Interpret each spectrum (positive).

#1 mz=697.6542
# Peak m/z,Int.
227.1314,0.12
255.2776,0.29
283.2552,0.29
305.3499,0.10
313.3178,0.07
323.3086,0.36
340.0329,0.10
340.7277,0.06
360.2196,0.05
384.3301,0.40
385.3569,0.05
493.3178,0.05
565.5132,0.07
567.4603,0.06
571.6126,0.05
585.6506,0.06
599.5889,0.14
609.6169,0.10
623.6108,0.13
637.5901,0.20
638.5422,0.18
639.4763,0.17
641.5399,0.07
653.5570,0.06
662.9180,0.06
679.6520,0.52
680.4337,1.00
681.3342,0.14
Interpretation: Tentative composition C44H86N2NaO2+. Another ion of the same compound would help confirm this. Some main peaks are unassigned, so the spectrum may be mixed. Eluted at 38.9 min.

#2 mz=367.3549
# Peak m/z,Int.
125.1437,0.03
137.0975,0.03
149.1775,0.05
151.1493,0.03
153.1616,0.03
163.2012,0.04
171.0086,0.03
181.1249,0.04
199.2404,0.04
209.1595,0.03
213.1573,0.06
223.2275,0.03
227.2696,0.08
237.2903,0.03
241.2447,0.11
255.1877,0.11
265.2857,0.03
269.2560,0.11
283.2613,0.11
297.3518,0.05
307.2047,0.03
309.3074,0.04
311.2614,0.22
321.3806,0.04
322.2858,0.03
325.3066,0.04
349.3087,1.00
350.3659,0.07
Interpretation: Tentative composition C24H47O2+. Some main peaks are unassigned, so the spectrum may be mixed. Eluted at 38.9 min.

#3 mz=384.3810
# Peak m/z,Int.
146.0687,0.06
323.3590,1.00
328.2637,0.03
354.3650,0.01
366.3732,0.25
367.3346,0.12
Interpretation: Tentative composition C24H50NO2+. Another ion of the same compound would help confirm this. Some main peaks are unassigned, so the spectrum may be mixed. Eluted at 38.7 min.

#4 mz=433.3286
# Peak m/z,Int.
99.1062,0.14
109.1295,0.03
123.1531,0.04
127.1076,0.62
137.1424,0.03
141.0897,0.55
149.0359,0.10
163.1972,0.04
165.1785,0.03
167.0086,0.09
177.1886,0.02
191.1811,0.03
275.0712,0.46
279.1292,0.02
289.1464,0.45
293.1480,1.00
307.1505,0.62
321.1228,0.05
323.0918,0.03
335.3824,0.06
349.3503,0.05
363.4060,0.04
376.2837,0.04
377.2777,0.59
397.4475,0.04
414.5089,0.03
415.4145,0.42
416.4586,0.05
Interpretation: Tentative composition C27H45O4+. Some main peaks are unassigned, so the spectrum may be mixed. Eluted at 39.0 min.

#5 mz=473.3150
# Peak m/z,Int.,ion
123.0803,0.01,
123.1165,0.02,
149.0592,0.01,
305.1288,0.09,C17H22O3P+
361.1914,0.98,C21H30O3P+
417.2540,1.00,C25H38O3P+ loss of C4H8
473.3159,0.80,C29H46O3P+ precursor
Interpretation: C29H46O3P+; most likely C29H45O3P as [M+H]+. No structure assigned. Class: Benzene and substituted derivatives. Estimated probability 0.70. Eluted at 38.9 min.
Structure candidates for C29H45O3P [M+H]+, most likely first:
CC(C)(C)c1ccc(OP(C)(=O)Oc2ccc(C(C)(C)C)cc2C(C)(C)C)c(C(C)(C)C)c1 0.30
bis(2,4-ditert-butylphenyl) methyl phosphite, COP(Oc1ccc(C(C)(C)C)cc1C(C)(C)C)Oc1ccc(C(C)(C)C)cc1C(C)(C)C 0.11
Cc1cc(C(C)(C)C)c(OP(O)Oc2ccc(C(C)(C)C)cc2C(C)(C)C)c(C(C)(C)C)c1 0.04
Cc1cc(C(C)(C)C)cc(C(C)(C)C)c1OP(O)Oc1ccc(C(C)(C)C)cc1C(C)(C)C 0.03
not listed 0.52

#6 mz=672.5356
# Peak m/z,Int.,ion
116.0701,0.01,C5H10NO2+
138.1272,0.15,C9H16N+
363.2728,0.02,C19H39O6+
389.2872,0.01,C21H41O6+
406.2909,0.01,
444.3293,0.01,C24H46NO6+
475.3974,0.08,C27H55O6+
500.3932,0.02,C28H54NO6+
501.4131,0.04,C29H57O6+
518.4155,0.04,
527.4661,0.01,C32H63O5+
556.4531,0.01,C32H62NO6+
560.4129,0.21,C30H58NO8+
597.4938,0.01,
598.5008,0.02,C35H68NO6+ loss of C3H6O2
600.4926,0.01,
612.5176,0.05,C36H70NO6+ loss of C2H4O2
657.5146,0.02,
672.5375,1.00,C38H74NO8+ precursor
Interpretation: Tentative composition C38H74NO8+. This scan alone may not settle the call. Estimated probability 0.74. Eluted at 39.0 min.

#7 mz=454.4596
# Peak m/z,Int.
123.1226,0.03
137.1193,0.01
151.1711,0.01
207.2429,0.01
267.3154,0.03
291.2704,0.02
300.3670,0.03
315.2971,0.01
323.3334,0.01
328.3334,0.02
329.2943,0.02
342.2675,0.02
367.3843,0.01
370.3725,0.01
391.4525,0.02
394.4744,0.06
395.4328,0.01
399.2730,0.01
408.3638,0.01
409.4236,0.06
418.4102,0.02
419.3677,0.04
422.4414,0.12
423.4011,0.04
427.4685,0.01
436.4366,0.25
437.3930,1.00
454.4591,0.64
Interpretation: Tentative composition C29H60NO2+. This scan alone may not settle the call. Some main peaks are unassigned, so the spectrum may be mixed. Eluted at 39.0 min.

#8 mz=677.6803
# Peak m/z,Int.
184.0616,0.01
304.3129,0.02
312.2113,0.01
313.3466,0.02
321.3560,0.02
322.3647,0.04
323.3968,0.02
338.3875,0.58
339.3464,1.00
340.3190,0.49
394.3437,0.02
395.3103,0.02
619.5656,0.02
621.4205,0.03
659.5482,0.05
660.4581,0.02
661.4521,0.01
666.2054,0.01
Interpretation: Tentative composition C44H87N2O2+. The selected precursor is its M+2 isotope peak. Estimated probability 0.51. Eluted at 38.7 min.

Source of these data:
Organism or sample type: Homo sapiens
Mass spectrometer: LTQ Orbitrap Velos
Time: 48 h
Material: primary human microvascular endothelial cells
Treatment: icMERS-CoV infection
Extract: MPLEx chloroform phase (lipids)
Method: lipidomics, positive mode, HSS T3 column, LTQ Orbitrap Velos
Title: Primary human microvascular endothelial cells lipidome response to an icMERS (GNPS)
